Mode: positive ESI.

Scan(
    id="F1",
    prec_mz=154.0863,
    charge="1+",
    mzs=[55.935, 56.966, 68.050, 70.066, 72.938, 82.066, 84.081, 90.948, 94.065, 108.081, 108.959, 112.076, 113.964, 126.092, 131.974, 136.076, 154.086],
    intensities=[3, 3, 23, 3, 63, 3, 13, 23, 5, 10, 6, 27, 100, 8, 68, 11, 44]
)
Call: Best ion formula, uncertain: C8H12NO2+. Another ion of the same compound would help confirm this. Some main peaks are unassigned, so the spectrum may be mixed. Elutes at 1.3 min.

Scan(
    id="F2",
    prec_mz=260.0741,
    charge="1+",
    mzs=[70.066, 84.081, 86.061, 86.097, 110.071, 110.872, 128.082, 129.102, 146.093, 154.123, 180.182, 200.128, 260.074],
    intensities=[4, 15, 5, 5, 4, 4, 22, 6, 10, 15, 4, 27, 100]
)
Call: Small ions: 128.082 C5H10N3O+, 110.071 C5H8N3+, 86.061 C4H8NO+, 70.066 C4H8N+. Often a marker: 70.066 (proline immonium); isomers are possible. No formula scored well. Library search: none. Elutes at 1.8 min.

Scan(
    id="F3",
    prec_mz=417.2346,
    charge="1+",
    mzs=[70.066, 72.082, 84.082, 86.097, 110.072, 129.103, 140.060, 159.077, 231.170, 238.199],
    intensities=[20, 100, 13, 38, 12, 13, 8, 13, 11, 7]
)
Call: Best ion formula, uncertain: C18H33N4O7+. (p = 0.66). Elutes at 2.3 min.
Peak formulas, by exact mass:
231.170 C11H23N2O3+
159.077 C6H11N2O3+
129.103 C6H13N2O+
110.072 C5H8N3+
86.097 C5H12N+
84.082 C5H10N+
72.082 C4H10N+
70.066 C4H8N+

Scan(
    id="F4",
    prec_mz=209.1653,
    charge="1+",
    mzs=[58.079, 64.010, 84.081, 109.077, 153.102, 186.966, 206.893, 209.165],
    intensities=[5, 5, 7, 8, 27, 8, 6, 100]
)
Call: Ion C12H21N2O+, likely [M+H]+ of C12H20N2O; structure open. This scan alone may not settle the call. (p = 0.71). Elutes at 2.4 min.
Peak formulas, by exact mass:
209.165 C12H21N2O+ precursor
153.102 C8H13N2O+
109.077 C6H9N2+
84.081 C5H10N+

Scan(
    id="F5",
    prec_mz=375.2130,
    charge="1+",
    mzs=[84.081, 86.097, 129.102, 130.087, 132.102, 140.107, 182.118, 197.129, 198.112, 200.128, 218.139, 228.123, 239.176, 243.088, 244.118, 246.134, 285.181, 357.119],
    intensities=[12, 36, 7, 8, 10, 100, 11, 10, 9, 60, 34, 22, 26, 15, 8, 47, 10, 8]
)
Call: Small ions: 140.107 C8H14NO+, 132.102 C6H14NO2+, 130.087 C6H12NO2+, 129.102 C6H13N2O+, 86.097 C5H12N+, 84.081 C5H10N+. Often a marker: 86.097 (leucine or isoleucine immonium); isomers are possible. Candidate ion formulas, none certain: C17H31N2O7+ (86% of fragment height). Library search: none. Elutes at 2.6 min.

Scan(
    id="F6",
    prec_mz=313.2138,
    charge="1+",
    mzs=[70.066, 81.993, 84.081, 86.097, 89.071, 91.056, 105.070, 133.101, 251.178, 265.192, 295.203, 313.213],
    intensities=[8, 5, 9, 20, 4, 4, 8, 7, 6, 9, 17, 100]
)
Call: Mass differences fit H2O to 295.203. Small ions: 133.101 C10H13+, 105.070 C8H9+, 89.071 C3H9N2O+, 86.097 C5H12N+, 84.081 C5H10N+. Often a marker: 86.097 (leucine or isoleucine immonium), 84.081 (lysine or pipecolate immonium); isomers are possible. No formula scored well. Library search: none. Elutes at 2.6 min.

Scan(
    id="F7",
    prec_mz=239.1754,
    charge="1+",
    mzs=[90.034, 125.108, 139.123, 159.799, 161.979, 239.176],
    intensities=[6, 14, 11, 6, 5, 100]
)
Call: Ion C13H23N2O2+, likely [M+H]+ of C13H22N2O2; structure open. (p = 0.81). Elutes at 2.6 min.
Peak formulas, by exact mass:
239.176 C13H23N2O2+ precursor
139.123 C8H15N2+
125.108 C7H13N2+
90.034 C6H4N+

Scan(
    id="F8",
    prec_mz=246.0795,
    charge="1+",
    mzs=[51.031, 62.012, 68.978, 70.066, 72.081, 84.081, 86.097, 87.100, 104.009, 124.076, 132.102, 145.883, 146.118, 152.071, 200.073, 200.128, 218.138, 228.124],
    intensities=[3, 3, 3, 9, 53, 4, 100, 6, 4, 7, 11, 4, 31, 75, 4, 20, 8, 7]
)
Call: Candidate ion formulas, none certain: C10H16NO4S+ (60% of fragment height). The first would be C10H15NO4S as [M+H]+. Assuming C10H16NO4S+: main product ions: 152.071 C8H10NO2+, 146.118 C7H16NO2+, 132.102 C6H14NO2+, 124.076 C7H10NO+, 86.097 C5H12N+, 84.081 C5H10N+, 72.081 C4H10N+, 70.066 C4H8N+. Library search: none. Elutes at 2.7 min.

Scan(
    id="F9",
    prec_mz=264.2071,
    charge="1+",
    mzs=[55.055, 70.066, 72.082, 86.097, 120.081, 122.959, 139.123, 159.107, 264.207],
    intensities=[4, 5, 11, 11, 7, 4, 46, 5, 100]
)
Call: Best ion formula, uncertain: C15H26N3O+. (p = 0.62). Elutes at 2.7 min.
Peak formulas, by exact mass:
264.207 C15H26N3O+ precursor
139.123 C8H15N2+
120.081 C8H10N+
86.097 C5H12N+
72.082 C4H10N+
70.066 C4H8N+
55.055 C4H7+

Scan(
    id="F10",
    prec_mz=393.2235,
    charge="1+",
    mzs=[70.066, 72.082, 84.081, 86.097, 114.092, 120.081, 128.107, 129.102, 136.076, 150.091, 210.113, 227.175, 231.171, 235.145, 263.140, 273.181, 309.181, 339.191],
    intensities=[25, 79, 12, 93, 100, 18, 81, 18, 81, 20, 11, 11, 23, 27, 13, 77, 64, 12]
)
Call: Ion C17H33N2O8+, likely [M+H]+ of C17H32N2O8; structure open. Likely class: Carboxylic acids and derivatives. (p = 0.83). Elutes at 2.7 min.
Peak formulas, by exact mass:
339.191 C17H27N2O5+
309.181 C16H25N2O4+
273.181 C13H25N2O4+
263.140 C14H19N2O3+
231.171 C11H23N2O3+
227.175 C12H23N2O2+
210.113 C11H16NO3+
150.091 C9H12NO+
136.076 C8H10NO+
129.102 C6H13N2O+
128.107 C7H14NO+
120.081 C8H10N+
114.092 C6H12NO+
86.097 C5H12N+
84.081 C5H10N+
72.082 C4H10N+
70.066 C4H8N+

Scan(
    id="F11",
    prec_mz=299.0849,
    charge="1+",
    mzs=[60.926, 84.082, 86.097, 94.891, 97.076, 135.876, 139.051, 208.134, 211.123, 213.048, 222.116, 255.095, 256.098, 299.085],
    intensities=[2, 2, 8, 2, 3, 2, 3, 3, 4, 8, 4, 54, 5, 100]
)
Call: Mass differences fit CO2 to 255.095. Candidate ion formulas, none certain: C16H15N2O2S+ (72% of fragment height); C10H16N2NaO7+ (59% of fragment height). The first would be C16H14N2O2S as [M+H]+. Assuming C16H15N2O2S+: main product ions: 255.095 C15H15N2S+, 213.048 C12H9N2S+, 211.123 C14H15N2+, 139.051 C6H7N2O2+, 97.076 C5H9N2+. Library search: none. Elutes at 2.8 min.

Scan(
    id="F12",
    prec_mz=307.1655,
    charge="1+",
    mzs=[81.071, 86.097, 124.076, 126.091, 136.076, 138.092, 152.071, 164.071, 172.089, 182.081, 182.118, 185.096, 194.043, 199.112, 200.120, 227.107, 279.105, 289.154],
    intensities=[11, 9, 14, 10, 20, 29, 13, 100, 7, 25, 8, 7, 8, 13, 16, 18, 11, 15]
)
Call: Composition C16H23N2O4+; not identified further. This scan alone may not settle the call. (p = 0.95). Elutes at 3.0 min.
Peak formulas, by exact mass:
289.154 C16H21N2O3+
227.107 C15H15O2+
200.120 C14H16O+•
199.112 C14H15O+
185.096 C13H13O+
182.118 C10H16NO2+
182.081 C9H12NO3+
164.071 C9H10NO2+
152.071 C8H10NO2+
138.092 C8H12NO+
136.076 C8H10NO+
126.091 C7H12NO+
124.076 C7H10NO+
86.097 C5H12N+
81.071 C6H9+

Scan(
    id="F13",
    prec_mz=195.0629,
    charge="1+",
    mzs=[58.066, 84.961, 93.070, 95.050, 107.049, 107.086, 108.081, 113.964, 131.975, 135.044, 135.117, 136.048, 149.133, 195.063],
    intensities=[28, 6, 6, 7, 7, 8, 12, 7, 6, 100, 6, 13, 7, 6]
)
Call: Small ions: 95.050 C6H7O+, 93.070 C7H9+. No formula scored well. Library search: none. Elutes at 3.2 min.

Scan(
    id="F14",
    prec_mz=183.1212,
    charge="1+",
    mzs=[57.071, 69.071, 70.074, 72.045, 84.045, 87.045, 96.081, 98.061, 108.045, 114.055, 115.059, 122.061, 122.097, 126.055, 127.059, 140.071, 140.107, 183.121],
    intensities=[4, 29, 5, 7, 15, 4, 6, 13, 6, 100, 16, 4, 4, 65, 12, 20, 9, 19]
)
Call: Ion C10H16NO2+, likely [M+H]+ of C10H15NO2; structure open. What was isolated is the M+1 isotope of that ion. (p = 0.88). Elutes at 3.2 min.

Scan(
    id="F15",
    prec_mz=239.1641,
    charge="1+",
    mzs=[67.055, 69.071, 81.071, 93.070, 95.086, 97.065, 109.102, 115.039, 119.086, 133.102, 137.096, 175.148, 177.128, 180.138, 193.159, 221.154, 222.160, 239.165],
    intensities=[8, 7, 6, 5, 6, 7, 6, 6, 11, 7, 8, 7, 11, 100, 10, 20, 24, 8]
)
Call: Composition C14H23O3+; not identified further. Elutes at 3.4 min.

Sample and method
Source: Rattus norvegicus
Instrument: Q Exactive
Sample: material: feces; method: C18 reverse phase, positive mode, Q Exactive; sleep: ad libitum; strain: Sprague Dawley; treatment: prebiotic diet (GOS and polydextrose); time: time point 4; latitude and longitude as deposited: 42.06 N, 87.67 W; extract: methanol-water methanol-water (1:1)
Dataset: ONR Primary - Stool and Plasma
Keywords: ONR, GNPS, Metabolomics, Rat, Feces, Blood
